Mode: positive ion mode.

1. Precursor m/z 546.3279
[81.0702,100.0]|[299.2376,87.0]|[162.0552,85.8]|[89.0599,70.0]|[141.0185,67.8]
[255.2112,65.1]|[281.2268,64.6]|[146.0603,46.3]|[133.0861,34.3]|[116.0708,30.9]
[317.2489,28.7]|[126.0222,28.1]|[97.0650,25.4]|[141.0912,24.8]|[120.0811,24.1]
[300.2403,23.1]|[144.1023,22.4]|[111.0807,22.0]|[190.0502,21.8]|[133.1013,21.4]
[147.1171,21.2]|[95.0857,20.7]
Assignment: Tentative composition C27H48NO10+. Estimated probability 0.70. tR 2.9 min.
Fragment ions: m/z 81.0702 C6H9+; m/z 89.0599 C4H9O2+; m/z 95.0857 C7H11+; m/z 97.0650 C6H9O+; m/z 111.0807 C7H11O+; m/z 133.0861 C6H13O3+; m/z 133.1013 C10H13+; m/z 141.0185 C6H5O4+; m/z 141.0912 C8H13O2+; m/z 147.1171 C11H15+; m/z 162.0552 C9H8NO2+; m/z 190.0502 C10H8NO3+; m/z 255.2112 C19H27+; m/z 281.2268 C21H29+; m/z 299.2376 C21H31O+; m/z 317.2489 C21H33O2+

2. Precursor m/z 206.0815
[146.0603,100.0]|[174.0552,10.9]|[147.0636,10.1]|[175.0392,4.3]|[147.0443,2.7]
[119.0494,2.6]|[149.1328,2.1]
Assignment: Probably not a sample metabolite as such: calcium adduct ion, CaC5H16N3O3+. Estimated probability 0.82. tR 3.0 min.

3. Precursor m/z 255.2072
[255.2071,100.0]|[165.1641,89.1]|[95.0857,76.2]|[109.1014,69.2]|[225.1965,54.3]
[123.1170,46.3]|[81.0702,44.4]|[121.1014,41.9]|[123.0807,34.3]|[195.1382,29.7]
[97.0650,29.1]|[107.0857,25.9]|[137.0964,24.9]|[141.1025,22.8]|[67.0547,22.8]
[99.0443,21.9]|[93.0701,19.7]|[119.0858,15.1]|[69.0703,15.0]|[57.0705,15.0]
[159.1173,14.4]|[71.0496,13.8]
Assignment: Tentative composition C14H27N2O2+. Estimated probability 0.81. tR 3.0 min.
Fragment ions: m/z 57.0705 C4H9+ loss of C10H18N2O2; m/z 67.0547 C5H7+ loss of C9H20N2O2; m/z 69.0703 C5H9+ loss of C9H18N2O2; m/z 71.0496 C4H7O+ loss of C10H20N2O; m/z 81.0702 C6H9+ loss of C8H18N2O2; m/z 93.0701 C7H9+ loss of C7H18N2O2; m/z 95.0857 C7H11+ loss of C7H16N2O2; m/z 97.0650 C6H9O+ loss of C8H18N2O; m/z 99.0443 C5H7O2+ loss of C9H20N2; m/z 107.0857 C8H11+ loss of C6H16N2O2; m/z 109.1014 C8H13+ loss of C6H14N2O2; m/z 119.0858 C9H11+ loss of C5H16N2O2; m/z 121.1014 C9H13+ loss of C5H14N2O2; m/z 123.0807 C8H11O+ loss of C6H16N2O; m/z 123.1170 C9H15+ loss of C5H12N2O2; m/z 137.0964 C9H13O+ loss of C5H14N2O; m/z 141.1025 C7H13N2O+ loss of C7H14O; m/z 159.1173 C12H15+ loss of C2H12N2O2; m/z 165.1641 C12H21+ loss of C2H6N2O2; m/z 195.1382 C12H19O2+ loss of C2H8N2; m/z 225.1965 C13H25N2O+ loss of CH2O; m/z 255.2071 C14H27N2O2+ (precursor)

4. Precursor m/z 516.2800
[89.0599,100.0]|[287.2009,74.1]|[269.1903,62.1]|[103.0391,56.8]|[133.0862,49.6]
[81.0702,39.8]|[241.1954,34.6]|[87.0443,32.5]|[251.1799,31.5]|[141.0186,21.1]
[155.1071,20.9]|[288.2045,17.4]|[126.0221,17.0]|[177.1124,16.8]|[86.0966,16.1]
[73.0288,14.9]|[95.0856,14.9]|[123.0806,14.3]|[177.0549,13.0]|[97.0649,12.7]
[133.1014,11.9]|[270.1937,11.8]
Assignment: Small ions: 155.1071 C9H15O2+, 141.0186 C6H5O4+, 133.1014 C10H13+, 133.0862 C6H13O3+, 123.0806 C8H11O+, 103.0391 C4H7O3+, 97.0649 C6H9O+, 95.0856 C7H11+, 89.0599 C4H9O2+, 87.0443 C4H7O2+, 86.0966 C5H12N+, 81.0702 C6H9+, 73.0288 C3H5O2+. Tentative formulas, best first: C25H42NO10+, score 0.17. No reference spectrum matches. tR 3.0 min.

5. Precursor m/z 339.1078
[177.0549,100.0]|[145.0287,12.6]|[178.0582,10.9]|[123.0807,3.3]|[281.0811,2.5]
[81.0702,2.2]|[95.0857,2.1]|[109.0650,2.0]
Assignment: Tentative composition C16H19O8+. Likely class: Cinnamic acids and derivatives. Estimated probability 0.79. tR 3.0 min.
Fragment ions: m/z 145.0287 C9H5O2+ loss of C7H14O6; m/z 177.0549 C10H9O3+ loss of C6H10O5

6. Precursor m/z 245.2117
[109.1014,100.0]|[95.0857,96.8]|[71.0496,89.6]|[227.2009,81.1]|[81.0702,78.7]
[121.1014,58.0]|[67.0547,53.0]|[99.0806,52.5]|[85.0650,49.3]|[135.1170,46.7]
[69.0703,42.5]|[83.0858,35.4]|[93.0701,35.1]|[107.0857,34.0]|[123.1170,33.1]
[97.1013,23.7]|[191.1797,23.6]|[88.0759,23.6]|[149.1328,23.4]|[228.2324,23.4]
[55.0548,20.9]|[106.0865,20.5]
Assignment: Likely formula C14H28O3 ([M+H]+, ion C14H29O3+). Estimated probability 0.82. tR 3.1 min.
Fragment ions: m/z 55.0548 C4H7+ loss of C10H22O3; m/z 67.0547 C5H7+ loss of C9H22O3; m/z 69.0703 C5H9+ loss of C9H20O3; m/z 71.0496 C4H7O+ loss of C10H22O2; m/z 81.0702 C6H9+ loss of C8H20O3; m/z 83.0858 C6H11+ loss of C8H18O3; m/z 85.0650 C5H9O+ loss of C9H20O2; m/z 93.0701 C7H9+ loss of C7H20O3; m/z 95.0857 C7H11+ loss of C7H18O3; m/z 97.1013 C7H13+ loss of C7H16O3; m/z 99.0806 C6H11O+ loss of C8H18O2; m/z 107.0857 C8H11+ loss of C6H18O3; m/z 109.1014 C8H13+ loss of C6H16O3; m/z 121.1014 C9H13+ loss of C5H16O3; m/z 123.1170 C9H15+ loss of C5H14O3; m/z 149.1328 C11H17+ loss of C3H12O3; m/z 191.1797 C14H23+ loss of 3 H2O; m/z 227.2009 C14H27O2+ loss of H2O

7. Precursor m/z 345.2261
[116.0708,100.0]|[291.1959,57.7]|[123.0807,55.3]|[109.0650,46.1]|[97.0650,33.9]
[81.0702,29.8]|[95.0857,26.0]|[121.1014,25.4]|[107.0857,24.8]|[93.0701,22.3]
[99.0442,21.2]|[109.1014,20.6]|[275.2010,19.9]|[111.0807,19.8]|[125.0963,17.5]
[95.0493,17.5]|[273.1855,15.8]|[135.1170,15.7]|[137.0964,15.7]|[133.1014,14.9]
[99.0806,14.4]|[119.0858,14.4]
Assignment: Composition C18H33O6+; not identified further. Estimated probability 0.96. tR 3.1 min.
Fragment ions: m/z 81.0702 C6H9+; m/z 93.0701 C7H9+; m/z 95.0493 C6H7O+; m/z 95.0857 C7H11+; m/z 97.0650 C6H9O+; m/z 99.0442 C5H7O2+; m/z 99.0806 C6H11O+; m/z 107.0857 C8H11+; m/z 109.0650 C7H9O+; m/z 109.1014 C8H13+; m/z 111.0807 C7H11O+; m/z 119.0858 C9H11+; m/z 121.1014 C9H13+; m/z 123.0807 C8H11O+; m/z 125.0963 C8H13O+; m/z 133.1014 C10H13+; m/z 135.1170 C10H15+; m/z 137.0964 C9H13O+; m/z 273.1855 C18H25O2+ loss of H8O4; m/z 291.1959 C18H27O3+ loss of 3 H2O

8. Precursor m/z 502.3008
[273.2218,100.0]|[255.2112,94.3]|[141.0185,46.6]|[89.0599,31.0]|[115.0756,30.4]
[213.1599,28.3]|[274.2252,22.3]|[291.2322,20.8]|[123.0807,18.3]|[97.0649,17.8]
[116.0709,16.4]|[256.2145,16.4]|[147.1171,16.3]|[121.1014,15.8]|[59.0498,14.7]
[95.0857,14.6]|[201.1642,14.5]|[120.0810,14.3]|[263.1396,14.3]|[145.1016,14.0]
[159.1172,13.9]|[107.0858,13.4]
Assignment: Likely formula C25H40O9 ([M+NH4]+, ion C25H44NO9+). Estimated probability 0.70. tR 3.2 min.
Fragment ions: m/z 59.0498 C3H7O+; m/z 89.0599 C4H9O2+; m/z 95.0857 C7H11+; m/z 97.0649 C6H9O+; m/z 107.0858 C8H11+; m/z 115.0756 C6H11O2+; m/z 121.1014 C9H13+; m/z 123.0807 C8H11O+; m/z 141.0185 C6H5O4+; m/z 145.1016 C11H13+; m/z 147.1171 C11H15+; m/z 159.1172 C12H15+; m/z 201.1642 C15H21+; m/z 255.2112 C19H27+; m/z 273.2218 C19H29O+; m/z 291.2322 C19H31O2+

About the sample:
Source: Mus musculus
Mass spectrometer: Q Exactive
Preparation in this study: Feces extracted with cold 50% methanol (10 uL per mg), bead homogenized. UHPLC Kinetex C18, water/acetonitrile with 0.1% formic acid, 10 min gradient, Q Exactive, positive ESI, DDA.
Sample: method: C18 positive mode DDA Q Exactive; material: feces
Project: Maternal Infant Mouse Antibiotics
Keywords: antibiotics, milk
